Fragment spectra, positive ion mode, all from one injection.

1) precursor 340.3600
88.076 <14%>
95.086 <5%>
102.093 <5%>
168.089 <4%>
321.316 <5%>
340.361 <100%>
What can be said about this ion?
Ion formula probably C22H46NO+. Confidence 0.60. Observed at 9.8 min.
Assigned peaks: 340.361 precursor | 102.093 C5H12NO+ | 95.086 C7H11+ | 88.076 C4H10NO+
Candidates for C22H45NO [M+H]+, with the chance of each: 35% 4-octadecylmorpholine, CCCCCCCCCCCCCCCCCCN1CCOCC1 | 9% Docosanamide, CCCCCCCCCCCCCCCCCCCCCC(N)=O | 56% not listed

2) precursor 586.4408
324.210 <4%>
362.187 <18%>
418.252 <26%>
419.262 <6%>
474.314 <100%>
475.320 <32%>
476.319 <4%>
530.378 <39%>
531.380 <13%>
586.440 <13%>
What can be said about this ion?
Ion C36H61NO3P+, likely [M+H]+ of C36H60NO3P; structure open. Class: Benzene and substituted derivatives. Confidence 0.82. Observed at 10.5 min.
Assigned peaks: 586.440 precursor | 530.378 C32H53NO3P+ (C4H8 lost) | 474.314 C28H45NO3P+ | 418.252 C24H37NO3P+ | 362.187 C20H29NO3P+
Candidates for C36H60NO3P [M+H]+, with the chance of each: 11% CCCCN(CCCC)P(=O)(Oc1ccc(C(C)(C)C)cc1C(C)(C)C)Oc1ccc(C(C)(C)C)cc1C(C)(C)C (in silico) | 3% CC(C)(C)c1cc(C(C)(C)C)c(OP(N)(=O)Oc2c(C(C)(C)C)cc(C(C)(C)C)cc2C(C)(C)C)c(C(C)(C)C)c1 (in silico) | 86% not listed

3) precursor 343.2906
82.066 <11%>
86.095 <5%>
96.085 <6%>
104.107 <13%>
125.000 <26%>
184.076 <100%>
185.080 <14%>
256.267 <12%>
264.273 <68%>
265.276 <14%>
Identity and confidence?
Small ions: 104.107 C5H14NO+, 82.066 C5H8N+. No formula scored well. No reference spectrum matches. Observed at 7.3 min.

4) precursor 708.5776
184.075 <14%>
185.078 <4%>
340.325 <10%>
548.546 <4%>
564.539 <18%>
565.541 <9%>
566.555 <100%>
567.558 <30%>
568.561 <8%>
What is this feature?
Ion formula probably C42H78NO7+. Confidence 0.54. Observed at 8.4 min.
Assigned peaks: 566.555 C36H72NO3+ | 564.539 C36H70NO3+ | 548.546 C36H70NO2+ | 340.325 C21H42NO2+ | 184.075 C12H10NO+

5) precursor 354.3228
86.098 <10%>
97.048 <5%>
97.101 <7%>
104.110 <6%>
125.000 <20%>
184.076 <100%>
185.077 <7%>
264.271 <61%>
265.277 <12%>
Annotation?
Small ions: 97.101 C7H13+. No formula scored well. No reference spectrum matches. Observed at 8.0 min.

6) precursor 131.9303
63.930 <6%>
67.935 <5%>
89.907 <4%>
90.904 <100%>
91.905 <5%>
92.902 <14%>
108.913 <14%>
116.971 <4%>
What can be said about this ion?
Reads as inorganic or metal-containing ion. Confidence 0.80. Observed at 12.3 min.

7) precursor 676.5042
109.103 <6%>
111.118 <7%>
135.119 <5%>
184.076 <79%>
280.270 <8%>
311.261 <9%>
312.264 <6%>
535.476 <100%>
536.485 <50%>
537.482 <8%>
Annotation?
Small ions: 111.118 C8H15+, 109.103 C8H13+. No formula scored well. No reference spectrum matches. Observed at 8.2 min.

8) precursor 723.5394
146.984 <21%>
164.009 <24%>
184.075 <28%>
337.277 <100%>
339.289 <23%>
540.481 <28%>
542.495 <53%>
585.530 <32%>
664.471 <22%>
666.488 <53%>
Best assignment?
Ion C39H77N2NaO6P+, likely [M+Na]+ of C39H77N2O6P; structure open. This scan alone may not settle the call. Confidence 0.80. Observed at 8.1 min.
Assigned peaks: 664.471 C36H68NNaO6P+ (C3H9N lost) | 164.009 C2H8NNaO4P+ | 146.984 C4H4O4P+

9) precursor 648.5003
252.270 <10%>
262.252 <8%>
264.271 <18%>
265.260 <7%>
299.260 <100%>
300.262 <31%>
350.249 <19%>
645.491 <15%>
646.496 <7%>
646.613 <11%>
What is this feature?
Ion C35H71NO7P+, likely [M+H]+ of C35H70NO7P; structure open. Class: Glycerophospholipids. Confidence 0.92. Observed at 9.2 min.
Assigned peaks: 299.260 C18H35O3+ | 264.271 C18H34N+ | 262.252 C18H32N+ | 252.270 C17H34N+

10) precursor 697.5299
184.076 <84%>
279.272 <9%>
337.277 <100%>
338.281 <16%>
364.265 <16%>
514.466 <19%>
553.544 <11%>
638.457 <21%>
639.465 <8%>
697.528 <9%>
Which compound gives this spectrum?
Composition C37H75N2NaO6P+; not identified further. Confidence 0.92. Observed at 7.6 min.
Assigned peaks: 697.528 precursor | 638.457 C34H66NNaO6P+ (C3H9N lost) | 553.544 C36H70N2Na+ | 184.076 C12H10NO+

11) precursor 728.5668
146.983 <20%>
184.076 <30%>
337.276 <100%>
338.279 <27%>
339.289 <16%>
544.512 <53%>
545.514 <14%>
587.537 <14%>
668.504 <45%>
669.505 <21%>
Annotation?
Ion formula probably C41H79NO7P+. This scan alone may not settle the call. Confidence 0.73. Observed at 9.3 min.
Assigned peaks: 668.504 C38H71NO6P+ (C3H8O lost) | 544.512 C36H66NO2+ | 339.289 C21H39O3+ | 337.276 C21H37O3+ | 184.076 C12H10NO+

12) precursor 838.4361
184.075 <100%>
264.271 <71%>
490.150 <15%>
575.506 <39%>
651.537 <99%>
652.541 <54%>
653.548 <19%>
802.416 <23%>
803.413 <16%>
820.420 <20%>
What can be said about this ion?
Precursor loses 2 H2O to 802.416. No formula scored well. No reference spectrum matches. Observed at 9.6 min.

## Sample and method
Organism: Homo sapiens
Instrument: maXis
Method: Vials
Extract: methanol
Time: time point 8
Material: saliva
Dataset: SEED - Saliva Metabolomics
